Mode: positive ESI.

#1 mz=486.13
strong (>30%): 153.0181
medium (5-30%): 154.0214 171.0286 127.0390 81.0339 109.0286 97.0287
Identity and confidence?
Small ions: 127.0390 C6H7O3+, 109.0286 C6H5O2+, 81.0339 C5H5O+. Elutes at 1.4 min.

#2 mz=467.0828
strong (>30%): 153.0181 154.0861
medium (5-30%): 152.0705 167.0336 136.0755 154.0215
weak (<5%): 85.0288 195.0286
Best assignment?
Small ions: 154.0861 C8H12NO2+, 152.0705 C8H10NO2+, 136.0755 C8H10NO+. Elutes at 1.4 min.

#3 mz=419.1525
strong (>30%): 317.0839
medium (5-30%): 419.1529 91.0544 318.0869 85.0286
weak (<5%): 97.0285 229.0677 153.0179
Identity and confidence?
Small ions: 91.0544 C7H7+, 85.0286 C4H5O2+. Elutes at 1.5 min.

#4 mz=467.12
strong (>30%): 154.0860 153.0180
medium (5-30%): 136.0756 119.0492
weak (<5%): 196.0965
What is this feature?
Small ions: 154.0860 C8H12NO2+, 136.0756 C8H10NO+. Often a marker: 136.0756 (tyrosine immonium); isomers are possible. Elutes at 1.5 min.

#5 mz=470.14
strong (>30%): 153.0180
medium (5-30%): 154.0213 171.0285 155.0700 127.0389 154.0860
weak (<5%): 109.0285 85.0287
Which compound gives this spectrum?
Small ions: 154.0860 C8H12NO2+, 127.0389 C6H7O3+. Elutes at 1.5 min.

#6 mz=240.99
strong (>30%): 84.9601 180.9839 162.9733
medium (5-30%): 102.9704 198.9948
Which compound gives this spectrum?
Likely inorganic or metal-containing ion. Elutes at 1.5 min.

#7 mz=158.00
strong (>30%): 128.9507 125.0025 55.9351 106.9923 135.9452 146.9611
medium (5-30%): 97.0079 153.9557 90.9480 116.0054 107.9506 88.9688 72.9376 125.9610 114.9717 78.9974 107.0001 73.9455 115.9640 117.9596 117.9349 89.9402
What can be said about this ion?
Likely inorganic or metal-containing ion. Elutes at 1.5 min.

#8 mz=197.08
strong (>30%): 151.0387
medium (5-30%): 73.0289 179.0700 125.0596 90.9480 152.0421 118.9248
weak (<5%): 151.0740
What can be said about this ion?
Small ions: 151.0387 C8H7O3+, 125.0596 C7H9O2+, 73.0289 C3H5O2+. Elutes at 1.5 min.

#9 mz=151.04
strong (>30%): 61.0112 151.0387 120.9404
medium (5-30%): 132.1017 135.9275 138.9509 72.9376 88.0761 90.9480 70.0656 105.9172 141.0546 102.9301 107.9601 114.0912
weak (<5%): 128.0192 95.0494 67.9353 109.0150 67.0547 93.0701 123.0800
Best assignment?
Small ions: 88.0761 C4H10NO+. Elutes at 1.5 min.

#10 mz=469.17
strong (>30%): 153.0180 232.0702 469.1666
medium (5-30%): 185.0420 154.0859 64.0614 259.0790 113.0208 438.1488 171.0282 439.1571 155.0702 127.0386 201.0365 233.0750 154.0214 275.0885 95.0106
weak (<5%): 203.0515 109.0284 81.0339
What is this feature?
Small ions: 155.0702 C8H11O3+. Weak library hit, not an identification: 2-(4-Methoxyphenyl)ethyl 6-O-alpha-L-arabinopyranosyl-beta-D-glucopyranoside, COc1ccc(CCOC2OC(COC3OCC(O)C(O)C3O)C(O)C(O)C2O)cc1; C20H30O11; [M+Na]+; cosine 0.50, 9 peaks. Elutes at 1.5 min.

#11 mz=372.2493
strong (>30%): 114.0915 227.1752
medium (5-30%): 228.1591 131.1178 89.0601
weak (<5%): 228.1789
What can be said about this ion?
Small ions: 131.1178 C6H15N2O+, 114.0915 C6H12NO+, 89.0601 C4H9O2+. Elutes at 1.6 min.

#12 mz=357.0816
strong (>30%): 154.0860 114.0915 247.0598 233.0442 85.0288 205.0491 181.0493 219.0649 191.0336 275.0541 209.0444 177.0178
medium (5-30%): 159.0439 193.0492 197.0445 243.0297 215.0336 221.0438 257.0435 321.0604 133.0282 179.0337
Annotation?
Small ions: 154.0860 C8H12NO2+, 114.0915 C6H12NO+, 85.0288 C4H5O2+. Elutes at 1.6 min.

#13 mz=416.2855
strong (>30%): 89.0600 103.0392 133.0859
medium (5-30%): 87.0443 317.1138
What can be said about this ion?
Small ions: 133.0859 C6H13O3+, 103.0392 C4H7O3+, 89.0600 C4H9O2+. Often a marker: 133.0859 (polyethylene glycol unit), 89.0600 (polyethylene glycol unit); isomers are possible. Elutes at 1.6 min.

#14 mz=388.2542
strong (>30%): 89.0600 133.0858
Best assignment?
Small ions: 133.0858 C6H13O3+, 89.0600 C4H9O2+. Often a marker: 133.0858 (polyethylene glycol unit), 89.0600 (polyethylene glycol unit); isomers are possible. Elutes at 1.6 min.

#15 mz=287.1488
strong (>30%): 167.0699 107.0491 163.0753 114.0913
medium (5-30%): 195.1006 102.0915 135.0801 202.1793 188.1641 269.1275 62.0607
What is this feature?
Small ions: 114.0913 C6H12NO+, 107.0491 C7H7O+, 102.0915 C5H12NO+. Elutes at 1.6 min.

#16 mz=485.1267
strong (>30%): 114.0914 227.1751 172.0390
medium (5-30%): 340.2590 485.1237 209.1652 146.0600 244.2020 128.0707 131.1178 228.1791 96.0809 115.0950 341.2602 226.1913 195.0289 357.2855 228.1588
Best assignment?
Small ions: 131.1178 C6H15N2O+, 128.0707 C6H10NO2+, 114.0914 C6H12NO+. Elutes at 1.6 min.

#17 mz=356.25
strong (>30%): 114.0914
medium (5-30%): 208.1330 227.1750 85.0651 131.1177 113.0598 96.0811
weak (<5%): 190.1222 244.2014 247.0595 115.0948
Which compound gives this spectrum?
Small ions: 131.1177 C6H15N2O+, 114.0914 C6H12NO+, 85.0651 C5H9O+. Elutes at 1.6 min.

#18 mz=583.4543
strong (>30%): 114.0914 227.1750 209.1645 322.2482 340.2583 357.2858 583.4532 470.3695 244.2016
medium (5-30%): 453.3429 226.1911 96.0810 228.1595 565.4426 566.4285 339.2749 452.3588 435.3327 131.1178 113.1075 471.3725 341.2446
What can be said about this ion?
Small ions: 131.1178 C6H15N2O+, 114.0914 C6H12NO+, 96.0810 C6H10N+. Elutes at 1.6 min.

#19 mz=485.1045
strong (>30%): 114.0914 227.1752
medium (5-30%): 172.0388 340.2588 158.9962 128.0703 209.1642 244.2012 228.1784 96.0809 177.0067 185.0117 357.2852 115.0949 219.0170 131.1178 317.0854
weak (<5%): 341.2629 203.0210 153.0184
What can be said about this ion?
Small ions: 128.0703 C6H10NO2+, 114.0914 C6H12NO+, 96.0809 C6H10N+. Elutes at 1.6 min.

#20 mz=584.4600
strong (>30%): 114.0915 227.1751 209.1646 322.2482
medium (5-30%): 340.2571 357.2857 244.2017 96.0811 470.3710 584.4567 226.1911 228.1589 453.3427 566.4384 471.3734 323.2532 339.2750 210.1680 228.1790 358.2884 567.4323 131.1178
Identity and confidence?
Ion formula probably C30H59N6O5+. What was isolated is the M+1 isotope of that ion. Elutes at 1.6 min.

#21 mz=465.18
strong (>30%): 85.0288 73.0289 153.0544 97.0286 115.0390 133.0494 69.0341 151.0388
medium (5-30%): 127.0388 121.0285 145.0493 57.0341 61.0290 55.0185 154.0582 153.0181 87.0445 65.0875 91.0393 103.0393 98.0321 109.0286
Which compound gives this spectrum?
[M+NH4]+ of C19H26O12; a weak lead is Gaultherin, COC(=O)c1ccccc1OC1OC(COC2OCC(O)C(O)C2O)C(O)C(O)C1O or something close to it. What was isolated is the M+1 isotope of that ion. Elutes at 1.6 min.

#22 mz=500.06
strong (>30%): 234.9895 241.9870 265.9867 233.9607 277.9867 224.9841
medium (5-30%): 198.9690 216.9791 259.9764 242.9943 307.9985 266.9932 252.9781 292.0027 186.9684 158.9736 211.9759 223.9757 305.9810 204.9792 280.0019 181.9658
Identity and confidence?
Likely inorganic or metal-containing ion. Elutes at 1.7 min.

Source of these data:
Source: Euphorbiaceae
Acquired on: Q-Exactive Plus
Preparation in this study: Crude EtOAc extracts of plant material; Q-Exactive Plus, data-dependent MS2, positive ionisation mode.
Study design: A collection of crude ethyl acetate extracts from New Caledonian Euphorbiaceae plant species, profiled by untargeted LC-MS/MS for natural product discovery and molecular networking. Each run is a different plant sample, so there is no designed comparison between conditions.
Method: Q-Exactive Plus, ddMS2, positive mode
Extract: ethyl acetate
Material: plant crude extract
Setting: New Caledonia
Project: New Caledonian Euphorbiaceae part1
